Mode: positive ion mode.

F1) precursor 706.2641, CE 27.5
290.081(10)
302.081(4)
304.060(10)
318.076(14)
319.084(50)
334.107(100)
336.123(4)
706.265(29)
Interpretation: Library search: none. Formula candidates: C41H40NO10+ (score 0.54, explains 100%). If right, neutral C41H39NO10, [M+H]+. Assuming C41H40NO10+: assigned ions: 336.123 C20H18NO4+, 334.107 C20H16NO4+, 318.076 C19H12NO4+, 304.060 C18H10NO4+, 290.081 C18H12NO3+.

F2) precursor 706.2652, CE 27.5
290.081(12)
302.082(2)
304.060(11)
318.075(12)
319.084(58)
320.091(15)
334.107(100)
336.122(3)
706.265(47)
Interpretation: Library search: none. Formula candidates: C41H40NO10+ (score 0.55, explains 97%). If right, neutral C41H39NO10, [M+H]+. Assuming C41H40NO10+: fragments: 334.107 C20H16NO4+, 320.091 C19H14NO4+, 318.075 C19H12NO4+, 304.060 C18H10NO4+, 290.081 C18H12NO3+.

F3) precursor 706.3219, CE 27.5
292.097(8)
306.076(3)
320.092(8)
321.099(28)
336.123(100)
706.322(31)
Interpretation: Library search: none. Formula candidates: C39H48NO11+ (score 0.47, explains 100%).

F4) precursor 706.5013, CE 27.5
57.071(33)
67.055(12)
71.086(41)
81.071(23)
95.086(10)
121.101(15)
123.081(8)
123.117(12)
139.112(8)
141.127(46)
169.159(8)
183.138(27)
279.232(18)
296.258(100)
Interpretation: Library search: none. No formula scored well. Small ions: 141.127 C9H17O+, 139.112 C9H15O+, 123.117 C9H15+, 123.081 C8H11O+, 121.101 C9H13+, 95.086 C7H11+, 81.071 C6H9+.

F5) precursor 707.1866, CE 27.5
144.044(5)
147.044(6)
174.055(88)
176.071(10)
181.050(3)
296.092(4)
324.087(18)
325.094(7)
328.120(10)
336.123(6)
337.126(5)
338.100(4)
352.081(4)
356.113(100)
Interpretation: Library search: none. Formula candidates: C38H31N2O12+ (score 0.23, explains 96%).

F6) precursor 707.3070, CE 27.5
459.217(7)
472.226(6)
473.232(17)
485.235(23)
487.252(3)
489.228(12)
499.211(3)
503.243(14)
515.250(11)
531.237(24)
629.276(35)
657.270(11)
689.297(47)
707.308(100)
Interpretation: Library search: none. Formula candidates: C40H43N4O8+ (score 0.29, explains 100%). Neutral losses: H2O to 689.297.

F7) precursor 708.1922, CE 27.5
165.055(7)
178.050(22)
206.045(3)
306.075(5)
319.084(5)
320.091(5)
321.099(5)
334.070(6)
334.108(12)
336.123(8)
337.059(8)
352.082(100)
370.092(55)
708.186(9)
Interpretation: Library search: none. Formula candidates: C35H34NO15+ (score 0.70, explains 100%). Assuming C35H34NO15+: assigned ions: 370.092 C19H16NO7+, 352.082 C19H14NO6+, 336.123 C20H18NO4+, 334.108 C20H16NO4+, 334.070 C19H12NO5+, 320.091 C19H14NO4+, 306.075 C18H12NO4+, 178.050 C9H8NO3+, 165.055 C9H9O3+.

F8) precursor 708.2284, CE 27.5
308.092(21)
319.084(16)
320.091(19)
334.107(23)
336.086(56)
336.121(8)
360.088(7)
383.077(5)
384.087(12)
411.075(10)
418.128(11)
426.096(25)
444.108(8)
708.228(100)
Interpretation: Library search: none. Formula candidates: C36H38NO14+ (score 0.51, explains 100%). Assuming C36H38NO14+: fragment formulas: 444.108 C25H18NO7+, 426.096 C25H16NO6+, 418.128 C24H20NO6+, 384.087 C23H14NO5+, 383.077 C20H15O8+, 360.088 C21H14NO5+, 336.086 C19H14NO5+, 334.107 C20H16NO4+, 320.091 C19H14NO4+, 308.092 C18H14NO4+.

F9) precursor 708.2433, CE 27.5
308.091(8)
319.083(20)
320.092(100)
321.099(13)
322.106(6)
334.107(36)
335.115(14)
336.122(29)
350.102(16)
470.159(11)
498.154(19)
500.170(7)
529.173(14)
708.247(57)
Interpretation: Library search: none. Formula candidates: C40H38NO11+ (score 0.51, explains 100%). If right, neutral C40H37NO11, [M+H]+. Assuming C40H38NO11+: main product ions: 529.173 C27H29O11+, 500.170 C29H26NO7+, 498.154 C29H24NO7+, 470.159 C28H24NO6+, 350.102 C20H16NO5+, 336.122 C20H18NO4+, 334.107 C20H16NO4+, 320.092 C19H14NO4+.

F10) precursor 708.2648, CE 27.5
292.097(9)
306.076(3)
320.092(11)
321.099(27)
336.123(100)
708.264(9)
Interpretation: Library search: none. Formula candidates: C37H42NO13+ (score 0.48, explains 100%).

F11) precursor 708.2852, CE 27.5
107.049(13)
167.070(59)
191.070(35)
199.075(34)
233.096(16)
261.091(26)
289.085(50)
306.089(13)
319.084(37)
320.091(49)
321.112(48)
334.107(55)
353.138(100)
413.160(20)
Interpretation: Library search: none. Formula candidates: C34H46NO15+ (score 0.55, explains 100%). If right, neutral C34H42O15, [M+NH4]+. Assuming C34H46NO15+: peaks explained: 413.160 C23H25O7+, 353.138 C21H21O5+, 334.107 C20H16NO4+, 321.112 C20H17O4+, 320.091 C19H14NO4+, 289.085 C19H13O3+, 261.091 C18H13O2+, 233.096 C17H13O+, 199.075 C13H11O2+, 191.070 C11H11O3+, 167.070 C9H11O3+, 107.049 C7H7O+.

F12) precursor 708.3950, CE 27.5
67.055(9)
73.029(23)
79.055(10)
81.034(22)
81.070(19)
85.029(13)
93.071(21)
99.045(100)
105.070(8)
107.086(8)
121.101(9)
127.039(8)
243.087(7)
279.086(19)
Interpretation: Tentative composition C37H58NO12+. (p = 0.58).
Peak formulas, by exact mass: 67.055 = C5H7+ | 73.029 = C3H5O2+ | 79.055 = C6H7+ | 81.034 = C5H5O+ | 81.070 = C6H9+ | 85.029 = C4H5O2+ | 93.071 = C7H9+ | 99.045 = C5H7O2+ | 105.070 = C8H9+ | 107.086 = C8H11+ | 121.101 = C9H13+ | 127.039 = C6H7O3+ | 243.087 = C11H15O6+ | 279.086 = C14H15O6+

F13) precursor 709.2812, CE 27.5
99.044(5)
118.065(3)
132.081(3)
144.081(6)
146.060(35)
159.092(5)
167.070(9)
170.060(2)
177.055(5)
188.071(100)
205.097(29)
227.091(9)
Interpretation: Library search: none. Formula candidates: C33H45N2O15+ (score 0.32, explains 100%). Small ions: 159.092 C10H11N2+, 144.081 C10H10N+.

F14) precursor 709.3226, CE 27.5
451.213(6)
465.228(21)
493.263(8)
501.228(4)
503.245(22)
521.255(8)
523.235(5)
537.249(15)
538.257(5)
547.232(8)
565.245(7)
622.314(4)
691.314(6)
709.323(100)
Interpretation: Tentative composition C40H45N4O8+. (p = 0.63).
Peak formulas, by exact mass: 493.263 = C36H33N2+ | 565.245 = C33H33N4O5+ loss of C7H12O3 | 691.314 = C40H43N4O7+ loss of H2O | 709.323 = C40H45N4O8+ (precursor)

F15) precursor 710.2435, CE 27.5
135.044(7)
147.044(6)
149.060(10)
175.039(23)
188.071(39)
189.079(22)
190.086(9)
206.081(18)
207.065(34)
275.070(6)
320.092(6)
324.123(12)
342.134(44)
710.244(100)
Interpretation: Tentative composition C36H40NO14+. (p = 0.58).
Peak formulas, by exact mass: 135.044 = C8H7O2+ | 147.044 = C9H7O2+ | 149.060 = C9H9O2+ | 175.039 = C10H7O3+ | 188.071 = C11H10NO2+ | 189.079 = C11H11NO2+• | 190.086 = C11H12NO2+ | 206.081 = C11H12NO3+ | 207.065 = C11H11O4+ | 275.070 = C18H11O3+ | 320.092 = C19H14NO4+ | 324.123 = C19H18NO4+ | 342.134 = C19H20NO5+ | 710.244 = C36H40NO14+ (precursor)

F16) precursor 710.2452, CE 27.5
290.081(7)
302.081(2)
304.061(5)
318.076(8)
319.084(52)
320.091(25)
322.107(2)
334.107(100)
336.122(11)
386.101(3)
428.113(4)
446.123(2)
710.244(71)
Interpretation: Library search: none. Formula candidates: C36H40NO14+ (score 0.42, explains 100%).

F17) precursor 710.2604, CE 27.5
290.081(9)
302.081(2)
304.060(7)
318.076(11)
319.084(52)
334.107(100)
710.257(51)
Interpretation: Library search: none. Formula candidates: C40H40NO11+ (score 0.45, explains 100%).

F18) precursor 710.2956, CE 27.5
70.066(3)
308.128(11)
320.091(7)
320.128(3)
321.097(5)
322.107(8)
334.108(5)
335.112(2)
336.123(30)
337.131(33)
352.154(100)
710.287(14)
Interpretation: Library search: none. Formula candidates: C41H44NO10+ (score 0.53, explains 100%). If right, neutral C41H43NO10, [M+H]+. Assuming C41H44NO10+: main product ions: 352.154 C21H22NO4+, 336.123 C20H18NO4+, 334.108 C20H16NO4+, 322.107 C19H16NO4+, 321.097 C16H17O7+, 320.091 C19H14NO4+, 308.128 C19H18NO3+.

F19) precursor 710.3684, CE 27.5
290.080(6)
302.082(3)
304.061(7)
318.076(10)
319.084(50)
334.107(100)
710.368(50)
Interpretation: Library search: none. Formula candidates: C43H52NO8+ (score 0.43, explains 78%).

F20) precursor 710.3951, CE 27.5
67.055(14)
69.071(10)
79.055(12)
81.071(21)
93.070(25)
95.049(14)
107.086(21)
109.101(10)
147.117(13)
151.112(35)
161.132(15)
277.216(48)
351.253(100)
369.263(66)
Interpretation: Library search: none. Formula candidates: C33H60NO15+ (score 0.70, explains 88%). If right, neutral C33H56O15, [M+NH4]+. Assuming C33H60NO15+: assigned ions: 369.263 C21H37O5+, 351.253 C21H35O4+, 277.216 C18H29O2+, 161.132 C12H17+, 151.112 C10H15O+, 147.117 C11H15+, 109.101 C8H13+, 107.086 C8H11+, 95.049 C6H7O+, 93.070 C7H9+, 81.071 C6H9+, 79.055 C6H7+, 69.071 C5H9+, 67.055 C5H7+.

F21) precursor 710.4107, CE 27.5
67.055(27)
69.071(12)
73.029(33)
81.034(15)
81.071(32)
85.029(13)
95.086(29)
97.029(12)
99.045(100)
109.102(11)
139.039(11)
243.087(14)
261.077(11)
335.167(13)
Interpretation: Likely formula C37H56O12 ([M+NH4]+, ion C37H60NO12+). (p = 0.77).
Peak formulas, by exact mass: 67.055 = C5H7+ | 69.071 = C5H9+ | 73.029 = C3H5O2+ | 81.034 = C5H5O+ | 81.071 = C6H9+ | 85.029 = C4H5O2+ | 95.086 = C7H11+ | 97.029 = C5H5O2+ | 99.045 = C5H7O2+ | 109.102 = C8H13+ | 139.039 = C7H7O3+ | 243.087 = C11H15O6+ | 261.077 = C14H13O5+ | 335.167 = C25H21N+•

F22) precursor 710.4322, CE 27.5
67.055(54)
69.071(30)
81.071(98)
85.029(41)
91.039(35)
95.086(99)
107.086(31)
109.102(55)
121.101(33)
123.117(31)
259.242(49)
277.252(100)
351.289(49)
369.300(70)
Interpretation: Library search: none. Formula candidates: C34H64NO14+ (score 0.41, explains 86%). Small ions: 123.117 C9H15+, 121.101 C9H13+, 109.102 C8H13+, 107.086 C8H11+, 95.086 C7H11+, 91.039 C3H7O3+, 85.029 C4H5O2+, 81.071 C6H9+.

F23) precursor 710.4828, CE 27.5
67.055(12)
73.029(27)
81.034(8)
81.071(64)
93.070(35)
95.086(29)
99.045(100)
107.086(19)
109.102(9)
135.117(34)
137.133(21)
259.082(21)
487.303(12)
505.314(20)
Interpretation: Tentative composition C39H68NO10+. (p = 0.63).
Peak formulas, by exact mass: 67.055 = C5H7+ | 73.029 = C3H5O2+ | 81.034 = C5H5O+ | 81.071 = C6H9+ | 93.070 = C7H9+ | 95.086 = C7H11+ | 99.045 = C5H7O2+ | 107.086 = C8H11+ | 109.102 = C8H13+ | 135.117 = C10H15+ | 137.133 = C10H17+ | 259.082 = C11H15O7+

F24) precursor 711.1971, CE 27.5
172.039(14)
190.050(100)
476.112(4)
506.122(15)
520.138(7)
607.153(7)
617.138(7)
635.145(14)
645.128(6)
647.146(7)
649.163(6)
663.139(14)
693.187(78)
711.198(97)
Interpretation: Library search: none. Formula candidates: C41H31N2O10+ (score 0.65, explains 96%). If right, neutral C41H30N2O10, [M+H]+. Assuming C41H31N2O10+: peaks explained: 693.187 C41H29N2O9+, 663.139 C39H23N2O9+, 649.163 C39H25N2O8+, 647.146 C39H23N2O8+, 645.128 C39H21N2O8+, 635.145 C38H23N2O8+, 607.153 C37H23N2O7+, 520.138 C31H22NO7+, 506.122 C30H20NO7+, 476.112 C29H18NO6+, 190.050 C10H8NO3+, 172.039 C10H6NO2+. Neutral losses: H2O to 693.187.

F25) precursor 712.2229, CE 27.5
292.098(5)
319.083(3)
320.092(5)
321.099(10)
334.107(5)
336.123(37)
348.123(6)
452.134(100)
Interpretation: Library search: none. Formula candidates: C35H38NO15+ (score 0.69, explains 100%). Assuming C35H38NO15+: assigned ions: 452.134 C24H22NO8+, 348.123 C21H18NO4+, 336.123 C20H18NO4+, 334.107 C20H16NO4+, 320.092 C19H14NO4+, 292.098 C18H14NO3+.

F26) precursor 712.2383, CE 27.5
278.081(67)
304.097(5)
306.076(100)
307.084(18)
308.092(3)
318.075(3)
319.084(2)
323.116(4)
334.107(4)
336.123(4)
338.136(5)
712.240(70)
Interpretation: Tentative composition C39H38NO12+. (p = 0.51).
Peak formulas, by exact mass: 278.081 = C17H12NO3+ | 304.097 = C19H14NO3+ | 306.076 = C18H12NO4+ | 307.084 = C18H13NO4+• | 334.107 = C20H16NO4+ | 712.240 = C39H38NO12+ (precursor)

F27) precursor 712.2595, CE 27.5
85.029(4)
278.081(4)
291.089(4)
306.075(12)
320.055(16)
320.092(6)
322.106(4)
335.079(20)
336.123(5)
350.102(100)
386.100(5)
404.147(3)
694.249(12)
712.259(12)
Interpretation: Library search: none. Formula candidates: C36H42NO14+ (score 0.63, explains 100%). Assuming C36H42NO14+: main product ions: 694.249 C36H40NO13+, 350.102 C20H16NO5+, 336.123 C20H18NO4+, 320.092 C19H14NO4+, 320.055 C18H10NO5+, 306.075 C18H12NO4+. Neutral losses: H2O to 694.249.

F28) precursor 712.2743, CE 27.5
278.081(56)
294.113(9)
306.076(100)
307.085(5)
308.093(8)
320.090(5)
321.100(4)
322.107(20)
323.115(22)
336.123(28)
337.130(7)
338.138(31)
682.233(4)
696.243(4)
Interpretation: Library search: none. Formula candidates: C40H42NO11+ (score 0.44, explains 91%).

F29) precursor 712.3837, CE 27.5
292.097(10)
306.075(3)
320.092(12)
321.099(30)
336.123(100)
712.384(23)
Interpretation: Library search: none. Formula candidates: C43H54NO8+ (score 0.37, explains 100%).

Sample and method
Species named by the depositors: Coptis chinensis
MS platform: Q Exactive
Data set: Reference metabolome of Coptis chinensis, several tissues, redundant spectra removed
